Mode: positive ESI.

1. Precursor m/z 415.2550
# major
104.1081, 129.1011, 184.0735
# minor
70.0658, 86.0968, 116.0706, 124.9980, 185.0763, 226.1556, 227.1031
By mass alone: 116.0706 C5H10NO2+, 86.0968 C5H12N+. No confident formula. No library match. tR 3.5 min.

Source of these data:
Source given for the study: food metagenome
MS platform: maXis
Preparation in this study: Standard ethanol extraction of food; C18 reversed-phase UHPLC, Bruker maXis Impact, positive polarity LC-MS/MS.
Sample metadata: method: C18 RP-UHPLC, maXis Impact, positive LC-MS/MS; material: Bagel; extract: ethanol
Project: GFOP - Food - Plate13 complex
Accession: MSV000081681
